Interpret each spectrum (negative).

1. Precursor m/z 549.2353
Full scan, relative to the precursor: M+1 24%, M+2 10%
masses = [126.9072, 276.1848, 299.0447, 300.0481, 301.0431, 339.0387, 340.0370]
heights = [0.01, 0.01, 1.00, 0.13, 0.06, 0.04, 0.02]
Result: Likely the lipid SQMG 14:0 (C23H44O11S, [M+Na-2H]-). This ion alone may not settle the call. Retention time: 396 s.
Assigned peaks: 299.0447 C9H15O9S-

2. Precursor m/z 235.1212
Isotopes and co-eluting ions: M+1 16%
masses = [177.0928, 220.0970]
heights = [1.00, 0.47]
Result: Best ion formula, uncertain: C11H15N4O2-. This scan alone may not settle the call. Retention time: 379 s.

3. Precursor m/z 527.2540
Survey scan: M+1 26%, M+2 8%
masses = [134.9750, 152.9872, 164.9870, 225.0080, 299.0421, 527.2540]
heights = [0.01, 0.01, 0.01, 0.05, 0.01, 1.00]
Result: A weak lead: SQMG 14:0, C23H44O11S, [M-H]-. Retention time: 396 s.
Assigned peaks: 134.9750 C3H3O4S-; 152.9872 C3H5O5S-; 164.9870 C4H5O5S-; 225.0080 C6H9O7S-; 527.2540 C23H43O11S- (precursor)

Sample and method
Organism: Asparagopsis taxiformis
MS platform: Bruker timsTOF
Material: gametophyte thalli
Time: Fall
Sampling year: 2022
Run details: chromatography: Reversed phase; Phenomenex Kinetex C18 (50 x 2.1mm,1.7um); sample source: sample; month: 10
Study: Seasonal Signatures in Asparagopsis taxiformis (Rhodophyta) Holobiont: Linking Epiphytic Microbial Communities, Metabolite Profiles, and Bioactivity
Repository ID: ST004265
